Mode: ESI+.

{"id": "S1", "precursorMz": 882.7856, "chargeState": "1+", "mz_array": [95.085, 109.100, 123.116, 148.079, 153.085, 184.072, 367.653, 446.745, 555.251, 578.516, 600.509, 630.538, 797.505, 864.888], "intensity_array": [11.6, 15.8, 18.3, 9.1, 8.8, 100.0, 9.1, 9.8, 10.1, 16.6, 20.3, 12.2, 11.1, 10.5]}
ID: Small ions: 123.116 C9H15+, 109.100 C8H13+, 95.085 C7H11+. RT = 4341 s

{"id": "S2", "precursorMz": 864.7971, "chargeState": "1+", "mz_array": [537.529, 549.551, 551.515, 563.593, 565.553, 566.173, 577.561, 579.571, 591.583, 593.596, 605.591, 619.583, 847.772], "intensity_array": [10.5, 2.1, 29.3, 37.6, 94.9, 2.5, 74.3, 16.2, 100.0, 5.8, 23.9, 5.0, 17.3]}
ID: Best ion formula, uncertain: C54H106NO6+. RT = 4344 s

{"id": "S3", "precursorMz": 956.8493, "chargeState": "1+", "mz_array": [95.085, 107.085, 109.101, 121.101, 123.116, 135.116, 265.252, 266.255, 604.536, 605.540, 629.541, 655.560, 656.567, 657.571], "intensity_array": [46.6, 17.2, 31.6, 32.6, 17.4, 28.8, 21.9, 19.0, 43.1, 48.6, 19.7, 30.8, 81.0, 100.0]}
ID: Best ion formula, uncertain: C61H112NO6+. The selected precursor is its M+2 isotope peak. RT = 4344 s

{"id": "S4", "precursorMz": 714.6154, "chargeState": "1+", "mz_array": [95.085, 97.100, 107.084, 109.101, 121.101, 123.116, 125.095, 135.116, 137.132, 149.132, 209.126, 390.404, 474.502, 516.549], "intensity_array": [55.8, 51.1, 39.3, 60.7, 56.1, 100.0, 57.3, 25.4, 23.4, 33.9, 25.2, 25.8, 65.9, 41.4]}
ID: Best ion formula, uncertain: C49H80NO2+. RT = 4346 s.
Peak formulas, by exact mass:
- m/z 95.085 C7H11+
- m/z 97.100 C7H13+
- m/z 107.084 C8H11+
- m/z 109.101 C8H13+
- m/z 121.101 C9H13+
- m/z 123.116 C9H15+
- m/z 125.095 C8H13O+
- m/z 135.116 C10H15+
- m/z 137.132 C10H17+
- m/z 149.132 C11H17+
- m/z 474.502 C33H64N+
- m/z 516.549 C36H70N+ loss of C13H10O2

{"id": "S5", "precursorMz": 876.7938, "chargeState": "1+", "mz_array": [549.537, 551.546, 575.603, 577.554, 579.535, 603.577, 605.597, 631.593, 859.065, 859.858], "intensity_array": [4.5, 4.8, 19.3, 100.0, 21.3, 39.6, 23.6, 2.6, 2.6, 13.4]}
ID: Best ion formula, uncertain: C55H106NO6+. RT = 4348 s.
Peak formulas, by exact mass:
- m/z 577.554 C38H73O3+
- m/z 579.535 C37H71O4+

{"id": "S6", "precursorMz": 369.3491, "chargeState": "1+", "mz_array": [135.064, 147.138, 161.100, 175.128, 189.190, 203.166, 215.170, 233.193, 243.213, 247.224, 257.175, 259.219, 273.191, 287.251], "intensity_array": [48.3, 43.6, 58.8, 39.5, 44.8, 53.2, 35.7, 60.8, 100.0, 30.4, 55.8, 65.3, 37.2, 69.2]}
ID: Ion formula C27H45+; adduct and structure open. This scan alone may not settle the call. Some main peaks are unassigned, so the spectrum may be mixed. RT = 4348 s

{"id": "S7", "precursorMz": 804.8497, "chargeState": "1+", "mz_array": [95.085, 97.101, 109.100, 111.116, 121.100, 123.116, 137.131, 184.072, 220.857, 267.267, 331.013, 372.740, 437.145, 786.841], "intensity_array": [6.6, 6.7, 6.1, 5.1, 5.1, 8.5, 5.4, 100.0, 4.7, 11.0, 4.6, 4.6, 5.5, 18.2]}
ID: Mass differences fit H2O to 786.841. Small ions: 137.131 C10H17+, 123.116 C9H15+, 121.100 C9H13+, 111.116 C8H15+, 109.100 C8H13+, 97.101 C7H13+, 95.085 C7H11+. RT = 4349 s

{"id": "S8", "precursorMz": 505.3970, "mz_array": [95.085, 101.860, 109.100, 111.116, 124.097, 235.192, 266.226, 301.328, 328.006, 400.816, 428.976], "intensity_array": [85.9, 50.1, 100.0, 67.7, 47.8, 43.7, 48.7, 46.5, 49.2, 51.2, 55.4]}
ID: Best ion formula, uncertain: C30H53N2O4+. RT = 4351 s

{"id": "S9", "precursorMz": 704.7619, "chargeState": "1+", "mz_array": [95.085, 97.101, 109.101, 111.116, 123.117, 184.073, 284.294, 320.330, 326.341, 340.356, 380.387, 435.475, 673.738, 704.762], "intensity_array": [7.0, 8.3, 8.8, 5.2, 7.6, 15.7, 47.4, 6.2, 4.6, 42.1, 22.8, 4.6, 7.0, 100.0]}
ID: Tentative formulas, best first: C48H98NO+, score 0.52. Under C48H98NO+: fragment formulas: 380.387 C25H50NO+, 340.356 C22H46NO+, 326.341 C21H44NO+, 320.330 C22H42N+, 284.294 C18H38NO+, 123.117 C9H15+, 111.116 C8H15+, 109.101 C8H13+, 97.101 C7H13+, 95.085 C7H11+. RT = 4355 s

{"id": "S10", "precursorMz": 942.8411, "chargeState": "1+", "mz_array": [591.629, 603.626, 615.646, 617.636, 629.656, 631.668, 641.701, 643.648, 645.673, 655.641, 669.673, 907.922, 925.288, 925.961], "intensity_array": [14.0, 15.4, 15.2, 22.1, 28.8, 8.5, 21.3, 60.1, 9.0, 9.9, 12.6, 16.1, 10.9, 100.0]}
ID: Best ion formula, uncertain: C60H112NO6+. RT = 4356 s

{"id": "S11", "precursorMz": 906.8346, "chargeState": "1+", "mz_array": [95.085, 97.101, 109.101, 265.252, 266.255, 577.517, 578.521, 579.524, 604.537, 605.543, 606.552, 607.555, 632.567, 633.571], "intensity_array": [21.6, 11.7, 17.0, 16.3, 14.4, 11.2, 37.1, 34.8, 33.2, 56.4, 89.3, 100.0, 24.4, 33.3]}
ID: Small ions: 109.101 C8H13+, 97.101 C7H13+, 95.085 C7H11+. RT = 4362 s

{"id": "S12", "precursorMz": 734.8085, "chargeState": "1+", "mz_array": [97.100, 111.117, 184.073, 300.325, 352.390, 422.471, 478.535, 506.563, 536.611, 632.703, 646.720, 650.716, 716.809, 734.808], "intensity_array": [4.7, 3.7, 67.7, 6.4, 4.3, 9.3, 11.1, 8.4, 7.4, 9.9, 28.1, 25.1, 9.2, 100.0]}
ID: Small ions: 111.117 C8H15+, 97.100 C7H13+. RT = 4363 s

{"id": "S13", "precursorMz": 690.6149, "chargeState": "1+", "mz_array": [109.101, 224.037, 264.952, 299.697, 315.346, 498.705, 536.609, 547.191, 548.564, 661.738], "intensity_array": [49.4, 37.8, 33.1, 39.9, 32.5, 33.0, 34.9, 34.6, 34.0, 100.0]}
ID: Best ion formula, uncertain: C47H80NO2+. This scan alone may not settle the call. RT = 4365 s

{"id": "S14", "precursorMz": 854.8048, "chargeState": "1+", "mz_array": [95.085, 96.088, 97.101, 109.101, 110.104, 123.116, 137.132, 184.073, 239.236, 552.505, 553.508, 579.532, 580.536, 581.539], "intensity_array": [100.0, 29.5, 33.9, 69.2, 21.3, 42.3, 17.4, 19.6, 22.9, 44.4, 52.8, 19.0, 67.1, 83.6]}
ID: Small ions: 137.132 C10H17+, 123.116 C9H15+, 109.101 C8H13+, 97.101 C7H13+, 95.085 C7H11+. RT = 4368 s

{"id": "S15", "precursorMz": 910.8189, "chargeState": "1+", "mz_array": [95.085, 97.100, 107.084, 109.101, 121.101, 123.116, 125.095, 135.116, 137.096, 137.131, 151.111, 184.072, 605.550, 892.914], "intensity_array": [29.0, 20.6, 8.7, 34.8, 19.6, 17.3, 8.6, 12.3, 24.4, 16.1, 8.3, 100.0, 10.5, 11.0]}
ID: Small ions: 137.131 C10H17+, 137.096 C9H13O+, 135.116 C10H15+, 123.116 C9H15+, 121.101 C9H13+, 109.101 C8H13+, 107.084 C8H11+, 97.100 C7H13+, 95.085 C7H11+. RT = 4378 s

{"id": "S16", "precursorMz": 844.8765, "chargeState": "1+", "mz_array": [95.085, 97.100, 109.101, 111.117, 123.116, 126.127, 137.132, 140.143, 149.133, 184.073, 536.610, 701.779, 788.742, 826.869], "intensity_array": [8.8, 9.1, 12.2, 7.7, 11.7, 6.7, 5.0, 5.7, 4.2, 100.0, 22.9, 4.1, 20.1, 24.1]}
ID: Mass differences fit H2O to 826.869. Small ions: 140.143 C9H18N+, 126.127 C8H16N+, 123.116 C9H15+, 111.117 C8H15+, 109.101 C8H13+, 97.100 C7H13+, 95.085 C7H11+. RT = 4379 s

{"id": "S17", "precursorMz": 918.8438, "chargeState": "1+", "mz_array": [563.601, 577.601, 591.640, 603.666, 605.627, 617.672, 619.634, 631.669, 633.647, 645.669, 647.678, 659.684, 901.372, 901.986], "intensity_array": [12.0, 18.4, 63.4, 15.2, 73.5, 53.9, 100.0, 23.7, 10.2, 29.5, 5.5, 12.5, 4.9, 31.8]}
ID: Best ion formula, uncertain: C58H112NO6+. RT = 4381 s

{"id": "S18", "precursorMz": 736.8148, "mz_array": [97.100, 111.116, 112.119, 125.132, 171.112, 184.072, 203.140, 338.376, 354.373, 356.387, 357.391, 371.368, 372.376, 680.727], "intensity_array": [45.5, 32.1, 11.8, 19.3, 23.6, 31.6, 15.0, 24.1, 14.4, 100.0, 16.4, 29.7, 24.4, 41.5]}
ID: Small ions: 125.132 C9H17+, 111.116 C8H15+, 97.100 C7H13+. RT = 4382 s

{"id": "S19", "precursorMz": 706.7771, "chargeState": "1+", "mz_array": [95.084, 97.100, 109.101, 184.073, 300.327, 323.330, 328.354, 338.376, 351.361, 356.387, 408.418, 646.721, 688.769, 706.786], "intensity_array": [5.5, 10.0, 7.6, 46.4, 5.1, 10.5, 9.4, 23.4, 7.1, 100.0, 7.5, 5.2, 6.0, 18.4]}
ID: Small ions: 109.101 C8H13+, 97.100 C7H13+, 95.084 C7H11+. RT = 4384 s

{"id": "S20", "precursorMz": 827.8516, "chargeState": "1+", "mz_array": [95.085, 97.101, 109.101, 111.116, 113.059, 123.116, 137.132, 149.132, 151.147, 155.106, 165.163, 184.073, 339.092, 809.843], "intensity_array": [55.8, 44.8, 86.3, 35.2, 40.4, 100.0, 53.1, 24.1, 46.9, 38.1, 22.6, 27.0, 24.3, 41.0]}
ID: Mass differences fit H2O to 809.843. Small ions: 165.163 C12H21+, 151.147 C11H19+, 149.132 C11H17+, 137.132 C10H17+, 123.116 C9H15+, 111.116 C8H15+, 109.101 C8H13+, 97.101 C7H13+, 95.085 C7H11+. RT = 4384 s

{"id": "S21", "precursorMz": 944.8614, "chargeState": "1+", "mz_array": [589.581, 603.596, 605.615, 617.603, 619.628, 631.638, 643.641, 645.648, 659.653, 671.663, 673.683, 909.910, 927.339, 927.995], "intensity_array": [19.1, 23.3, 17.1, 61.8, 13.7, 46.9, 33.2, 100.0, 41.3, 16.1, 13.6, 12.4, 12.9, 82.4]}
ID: Best ion formula, uncertain: C60H114NO6+. RT = 4389 s

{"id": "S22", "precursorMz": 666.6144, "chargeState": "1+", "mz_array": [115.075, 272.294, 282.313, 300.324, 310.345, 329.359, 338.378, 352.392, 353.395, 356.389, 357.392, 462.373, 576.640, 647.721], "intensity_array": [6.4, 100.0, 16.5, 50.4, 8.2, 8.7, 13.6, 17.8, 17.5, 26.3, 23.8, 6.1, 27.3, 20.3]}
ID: Ion formula C45H80NO2+; adduct and structure open. This scan alone may not settle the call. RT = 4392 s.
Peak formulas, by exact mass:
- m/z 115.075 C6H11O2+
- m/z 272.294 C17H38NO+
- m/z 282.313 C19H40N+
- m/z 300.324 C19H42NO+
- m/z 310.345 C21H44N+
- m/z 338.378 C23H48N+
- m/z 352.392 C24H50N+
- m/z 356.389 C23H50NO+

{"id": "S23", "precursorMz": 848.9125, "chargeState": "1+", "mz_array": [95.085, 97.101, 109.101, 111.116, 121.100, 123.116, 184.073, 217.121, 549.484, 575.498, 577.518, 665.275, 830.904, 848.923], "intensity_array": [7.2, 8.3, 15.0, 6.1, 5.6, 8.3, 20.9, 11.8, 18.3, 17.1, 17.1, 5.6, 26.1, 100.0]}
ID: Mass differences fit H2O to 830.904. Small ions: 123.116 C9H15+, 121.100 C9H13+, 111.116 C8H15+, 109.101 C8H13+, 97.101 C7H13+, 95.085 C7H11+. RT = 4392 s

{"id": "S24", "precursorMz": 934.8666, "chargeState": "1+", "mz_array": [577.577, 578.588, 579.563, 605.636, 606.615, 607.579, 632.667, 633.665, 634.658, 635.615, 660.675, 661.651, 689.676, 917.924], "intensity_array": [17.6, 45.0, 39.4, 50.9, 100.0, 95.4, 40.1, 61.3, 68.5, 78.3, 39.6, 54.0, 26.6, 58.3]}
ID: Best ion formula, uncertain: C59H114NO6+. The selected precursor is its M+2 isotope peak. RT = 4401 s

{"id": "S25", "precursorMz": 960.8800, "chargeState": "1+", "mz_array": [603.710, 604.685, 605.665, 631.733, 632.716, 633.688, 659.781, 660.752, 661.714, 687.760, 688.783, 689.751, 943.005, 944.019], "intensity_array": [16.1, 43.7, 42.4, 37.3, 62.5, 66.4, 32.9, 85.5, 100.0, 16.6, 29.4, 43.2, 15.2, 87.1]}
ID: Best ion formula, uncertain: C61H116NO6+. The selected precursor is its M+2 isotope peak. RT = 4403 s

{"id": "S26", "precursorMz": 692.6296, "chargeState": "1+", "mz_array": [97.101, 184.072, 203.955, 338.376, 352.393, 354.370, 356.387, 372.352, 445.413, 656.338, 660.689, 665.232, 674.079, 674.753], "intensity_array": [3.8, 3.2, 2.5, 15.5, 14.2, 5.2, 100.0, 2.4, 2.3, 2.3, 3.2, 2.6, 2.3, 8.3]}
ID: Ion formula C47H82NO2+; adduct and structure open. This scan alone may not settle the call. RT = 4406 s.
Peak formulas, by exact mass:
- m/z 338.376 C23H48N+
- m/z 352.393 C24H50N+
- m/z 354.370 C23H48NO+
- m/z 356.387 C23H50NO+

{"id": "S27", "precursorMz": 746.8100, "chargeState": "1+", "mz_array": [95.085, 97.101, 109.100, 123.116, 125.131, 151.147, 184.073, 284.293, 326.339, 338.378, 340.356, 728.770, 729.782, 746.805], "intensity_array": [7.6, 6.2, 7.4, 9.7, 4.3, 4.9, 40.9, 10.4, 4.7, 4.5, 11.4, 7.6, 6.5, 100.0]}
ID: Mass differences fit NH3 to 729.782. Small ions: 151.147 C11H19+, 125.131 C9H17+, 123.116 C9H15+, 109.100 C8H13+, 97.101 C7H13+, 95.085 C7H11+. RT = 4408 s

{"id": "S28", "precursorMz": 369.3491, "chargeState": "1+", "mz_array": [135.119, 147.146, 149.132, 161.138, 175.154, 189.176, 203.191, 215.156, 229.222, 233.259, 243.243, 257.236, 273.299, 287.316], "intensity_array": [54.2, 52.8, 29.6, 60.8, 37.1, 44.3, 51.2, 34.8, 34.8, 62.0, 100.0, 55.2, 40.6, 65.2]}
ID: Ion formula C27H45+; adduct and structure open. This scan alone may not settle the call. Some main peaks are unassigned, so the spectrum may be mixed. RT = 4410 s

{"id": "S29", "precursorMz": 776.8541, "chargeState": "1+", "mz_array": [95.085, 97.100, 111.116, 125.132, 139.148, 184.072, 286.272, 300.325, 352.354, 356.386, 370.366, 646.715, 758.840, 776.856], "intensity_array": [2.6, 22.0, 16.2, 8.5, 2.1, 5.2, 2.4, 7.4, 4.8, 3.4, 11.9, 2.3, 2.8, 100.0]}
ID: Small ions: 139.148 C10H19+, 125.132 C9H17+, 111.116 C8H15+, 97.100 C7H13+, 95.085 C7H11+. RT = 4410 s

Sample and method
Sample origin: Homo sapiens
Mass spectrometer: LTQ Orbitrap Velos
Preparation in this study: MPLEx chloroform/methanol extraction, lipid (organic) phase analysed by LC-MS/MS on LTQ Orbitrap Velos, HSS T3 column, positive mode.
Extract: MPLEx chloroform phase (lipids)
Material: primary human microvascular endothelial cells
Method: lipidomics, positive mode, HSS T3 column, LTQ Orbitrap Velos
Treatment: icMERS-CoV infection
Time: 36 h
Data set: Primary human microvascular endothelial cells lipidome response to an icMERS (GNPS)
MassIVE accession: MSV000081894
